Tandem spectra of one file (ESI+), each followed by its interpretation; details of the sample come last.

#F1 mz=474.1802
Peak: 346.1314, Intensity: 19 | Peak: 345.1315, Intensity: 100 | Peak: 328.1206, Intensity: 14 | Peak: 327.1200, Intensity: 74 | Peak: 302.1280, Intensity: 14 | Peak: 284.1166, Intensity: 28 | Peak: 259.1210, Intensity: 8 | Peak: 194.0688, Intensity: 5 <C12H8N3+> | Peak: 132.0434, Intensity: 9 <C8H6NO+> | Peak: 84.0465, Intensity: 4
[M+H]+ of C20H23N7O7, probably Folinic acid, Nc1nc(=O)c2c([nH]1)NCC(CNc1ccc(C(=O)NC(CCC(=O)O)C(=O)O)cc1)N2C=O. Class: Carboxylic acids and derivatives. Elutes at 2.8 min.
Possible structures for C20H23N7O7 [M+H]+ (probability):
- 0.74 Folinic acid, Nc1nc(=O)c2c([nH]1)NCC(CNc1ccc(C(=O)NC(CCC(=O)O)C(=O)O)cc1)N2C=O
- 0.05 CN1C(=O)c2nc(N)nc(=O)n2CC1CNc1ccc(C(=O)NC(CCC(=O)O)C(=O)O)cc1
- 0.03 10-Formyltetrahydrofolate, Nc1nc2c(c(=O)[nH]1)NC(CN(C=O)c1ccc(C(=O)NC(CCC(=O)O)C(=O)O)cc1)CN2
- 0.18 other

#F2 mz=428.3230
Peak: 428.3181, Intensity: 7 <precursor> | Peak: 339.2189, Intensity: 6 | Peak: 166.0873, Intensity: 15 <C9H12NO2+> | Peak: 121.0839, Intensity: 15 | Peak: 120.0818, Intensity: 100 <C8H10N+> | Peak: 109.1036, Intensity: 5 | Peak: 81.0729, Intensity: 10
Tentatively the lipid FA 18:2 amide of phenylalanine (C27H41NO3, [M+H]+). Elutes at 8.4 min.

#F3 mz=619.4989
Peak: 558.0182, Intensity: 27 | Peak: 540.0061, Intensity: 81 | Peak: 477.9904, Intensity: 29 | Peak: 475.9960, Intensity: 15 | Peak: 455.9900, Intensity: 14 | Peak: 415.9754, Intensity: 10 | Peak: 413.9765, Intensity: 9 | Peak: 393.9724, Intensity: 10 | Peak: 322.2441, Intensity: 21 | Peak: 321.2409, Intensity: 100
The ion is C36H68NaO6+. Some main peaks are unassigned, so the spectrum may be mixed. Elutes at 7.8 min.

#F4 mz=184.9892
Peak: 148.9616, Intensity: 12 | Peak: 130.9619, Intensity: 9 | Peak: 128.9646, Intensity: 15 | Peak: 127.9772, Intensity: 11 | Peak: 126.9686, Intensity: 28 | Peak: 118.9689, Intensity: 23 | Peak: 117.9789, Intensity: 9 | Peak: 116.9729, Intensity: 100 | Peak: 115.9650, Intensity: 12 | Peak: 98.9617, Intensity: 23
Reads as inorganic or metal-containing ion. Elutes at 11.5 min.

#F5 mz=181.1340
Peak: 136.0773, Intensity: 9 | Peak: 123.0452, Intensity: 12 | Peak: 119.0499, Intensity: 24 | Peak: 108.0530, Intensity: 5 | Peak: 107.0500, Intensity: 32 <C7H7O+ (C3H10N2 lost)> | Peak: 95.0500, Intensity: 30 <C6H7O+ (C4H10N2 lost)> | Peak: 92.0584, Intensity: 10 | Peak: 91.0550, Intensity: 100 <C7H7+ (C3H10N2O lost)> | Peak: 77.0397, Intensity: 12 <C6H5+> | Peak: 65.0393, Intensity: 6 <C5H5+>
C10H17N2O+; most likely C10H16N2O as [M+H]+. No structure assigned. Elutes at 0.5 min.

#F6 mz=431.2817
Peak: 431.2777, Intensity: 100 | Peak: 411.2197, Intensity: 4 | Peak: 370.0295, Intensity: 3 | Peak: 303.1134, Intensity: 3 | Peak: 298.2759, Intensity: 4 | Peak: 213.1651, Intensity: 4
Ion formula probably C24H40NaO5+. Another ion of the same compound would help confirm this. Elutes at 5.4 min.

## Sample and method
Organism: Homo sapiens
MS platform: maXis
Study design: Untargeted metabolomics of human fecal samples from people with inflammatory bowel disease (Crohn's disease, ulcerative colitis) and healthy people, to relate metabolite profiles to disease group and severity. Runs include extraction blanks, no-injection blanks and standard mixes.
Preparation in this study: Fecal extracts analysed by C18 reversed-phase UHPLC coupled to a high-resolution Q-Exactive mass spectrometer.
Material: feces
Clinical group: Crohn's disease
Title: IBD Severity Part 2 Human Samples
